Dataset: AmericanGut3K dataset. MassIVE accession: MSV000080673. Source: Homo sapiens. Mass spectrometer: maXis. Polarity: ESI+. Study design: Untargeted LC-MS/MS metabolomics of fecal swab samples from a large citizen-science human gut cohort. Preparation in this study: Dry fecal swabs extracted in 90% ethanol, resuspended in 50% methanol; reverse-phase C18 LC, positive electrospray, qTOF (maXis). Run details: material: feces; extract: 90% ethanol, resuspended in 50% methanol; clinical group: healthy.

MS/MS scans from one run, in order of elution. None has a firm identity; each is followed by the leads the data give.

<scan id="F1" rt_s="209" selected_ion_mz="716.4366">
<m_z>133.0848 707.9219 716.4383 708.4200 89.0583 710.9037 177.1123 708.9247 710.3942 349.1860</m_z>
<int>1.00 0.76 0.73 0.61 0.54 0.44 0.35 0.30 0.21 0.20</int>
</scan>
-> Formula: undetermined. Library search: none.

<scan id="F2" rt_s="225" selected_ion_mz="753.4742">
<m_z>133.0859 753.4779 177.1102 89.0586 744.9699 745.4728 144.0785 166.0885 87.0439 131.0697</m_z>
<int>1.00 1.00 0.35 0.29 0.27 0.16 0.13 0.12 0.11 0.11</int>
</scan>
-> Small ions: 133.0859 C6H13O3+, 89.0586 C4H9O2+, 87.0439 C4H7O2+. Often a marker: 133.0859 (polyethylene glycol unit), 89.0586 (polyethylene glycol unit); isomers are possible. Formula: undetermined. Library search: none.

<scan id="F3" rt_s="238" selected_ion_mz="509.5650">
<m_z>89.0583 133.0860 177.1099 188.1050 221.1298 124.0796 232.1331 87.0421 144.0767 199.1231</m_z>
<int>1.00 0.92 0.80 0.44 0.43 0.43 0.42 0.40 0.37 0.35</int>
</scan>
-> Small ions: 133.0860 C6H13O3+. Often a marker: 133.0860 (polyethylene glycol unit); isomers are possible. Formula: undetermined. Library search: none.

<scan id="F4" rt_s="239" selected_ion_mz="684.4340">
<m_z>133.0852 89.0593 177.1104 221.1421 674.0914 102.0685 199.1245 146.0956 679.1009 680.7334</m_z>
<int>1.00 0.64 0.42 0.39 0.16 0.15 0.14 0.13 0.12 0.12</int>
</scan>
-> Small ions: 146.0956 C10H12N+, 89.0593 C4H9O2+. Often a marker: 89.0593 (polyethylene glycol unit); isomers are possible. Formula: undetermined. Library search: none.

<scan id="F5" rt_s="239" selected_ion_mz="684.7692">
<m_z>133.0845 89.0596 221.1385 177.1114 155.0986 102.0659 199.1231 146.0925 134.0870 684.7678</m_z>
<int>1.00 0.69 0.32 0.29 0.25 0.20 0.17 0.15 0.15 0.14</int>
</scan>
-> Small ions: 89.0596 C4H9O2+. Often a marker: 89.0596 (polyethylene glycol unit); isomers are possible. Formula: undetermined. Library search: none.

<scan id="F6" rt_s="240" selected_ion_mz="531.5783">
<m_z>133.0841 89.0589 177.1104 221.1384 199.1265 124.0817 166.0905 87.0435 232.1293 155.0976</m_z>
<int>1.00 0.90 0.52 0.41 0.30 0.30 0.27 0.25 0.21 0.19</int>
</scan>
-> Small ions: 89.0589 C4H9O2+, 87.0435 C4H7O2+. Often a marker: 89.0589 (polyethylene glycol unit); isomers are possible. Formula: undetermined. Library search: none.

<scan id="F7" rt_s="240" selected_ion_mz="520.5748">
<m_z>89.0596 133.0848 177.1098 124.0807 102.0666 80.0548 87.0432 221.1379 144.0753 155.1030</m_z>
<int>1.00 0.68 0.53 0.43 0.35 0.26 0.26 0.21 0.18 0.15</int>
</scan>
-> Small ions: 89.0596 C4H9O2+, 87.0432 C4H7O2+. Often a marker: 89.0596 (polyethylene glycol unit); isomers are possible. Formula: undetermined. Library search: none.

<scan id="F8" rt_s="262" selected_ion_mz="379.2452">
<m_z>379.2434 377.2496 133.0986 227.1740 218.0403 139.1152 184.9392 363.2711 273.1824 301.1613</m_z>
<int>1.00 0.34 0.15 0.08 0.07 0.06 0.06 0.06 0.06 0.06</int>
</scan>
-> Formula: undetermined. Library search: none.

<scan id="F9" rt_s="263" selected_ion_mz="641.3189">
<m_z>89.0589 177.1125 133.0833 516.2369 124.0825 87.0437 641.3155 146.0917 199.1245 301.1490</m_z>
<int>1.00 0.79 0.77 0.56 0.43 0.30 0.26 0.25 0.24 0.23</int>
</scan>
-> Small ions: 146.0917 C5H12N3O2+, 89.0589 C4H9O2+, 87.0437 C4H7O2+. Often a marker: 89.0589 (polyethylene glycol unit); isomers are possible. Formula: undetermined. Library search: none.

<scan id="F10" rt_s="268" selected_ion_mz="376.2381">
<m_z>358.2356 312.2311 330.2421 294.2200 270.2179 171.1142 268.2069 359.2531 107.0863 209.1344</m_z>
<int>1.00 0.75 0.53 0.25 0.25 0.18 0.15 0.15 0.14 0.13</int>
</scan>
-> Small ions: 107.0863 C8H11+. Formula: undetermined. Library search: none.

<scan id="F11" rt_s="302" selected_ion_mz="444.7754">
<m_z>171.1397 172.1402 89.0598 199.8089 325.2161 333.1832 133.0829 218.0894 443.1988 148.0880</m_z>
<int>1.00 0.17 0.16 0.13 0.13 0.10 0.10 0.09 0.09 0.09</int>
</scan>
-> Small ions: 89.0598 C4H9O2+. Often a marker: 89.0598 (polyethylene glycol unit); isomers are possible. Formula: undetermined. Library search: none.

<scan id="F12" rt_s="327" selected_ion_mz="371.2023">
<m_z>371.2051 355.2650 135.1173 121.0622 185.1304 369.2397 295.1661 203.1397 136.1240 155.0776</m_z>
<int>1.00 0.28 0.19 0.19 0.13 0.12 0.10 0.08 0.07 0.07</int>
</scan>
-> Small ions: 135.1173 C10H15+. Formula: undetermined. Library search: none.

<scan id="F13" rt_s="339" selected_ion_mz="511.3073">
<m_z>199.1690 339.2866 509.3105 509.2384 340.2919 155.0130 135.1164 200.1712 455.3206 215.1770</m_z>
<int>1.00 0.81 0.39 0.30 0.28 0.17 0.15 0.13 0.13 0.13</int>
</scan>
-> Best ion formula, uncertain: C28H47O6S+.
Peaks:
- 455.3206: C26H47O4S+ loss of C2O2
- 339.2866: C21H39O3+
- 199.1690: C12H23O2+
- 135.1164: C10H15+

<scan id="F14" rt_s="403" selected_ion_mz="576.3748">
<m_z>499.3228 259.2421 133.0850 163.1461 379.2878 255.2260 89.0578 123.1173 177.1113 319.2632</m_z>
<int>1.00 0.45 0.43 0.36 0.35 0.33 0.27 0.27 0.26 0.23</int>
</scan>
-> Small ions: 123.1173 C9H15+. Formula: undetermined. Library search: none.

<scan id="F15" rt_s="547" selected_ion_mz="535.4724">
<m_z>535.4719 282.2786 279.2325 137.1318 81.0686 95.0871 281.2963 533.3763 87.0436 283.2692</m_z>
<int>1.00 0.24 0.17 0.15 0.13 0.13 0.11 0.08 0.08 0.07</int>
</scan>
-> Small ions: 137.1318 C10H17+, 87.0436 C4H7O2+. Formula: undetermined. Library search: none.

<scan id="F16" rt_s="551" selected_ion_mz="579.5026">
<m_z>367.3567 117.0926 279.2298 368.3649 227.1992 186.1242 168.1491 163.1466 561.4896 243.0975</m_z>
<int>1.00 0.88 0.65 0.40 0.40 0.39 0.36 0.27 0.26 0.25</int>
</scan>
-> Neutral losses: H2O to 561.4896. Formula: undetermined. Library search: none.
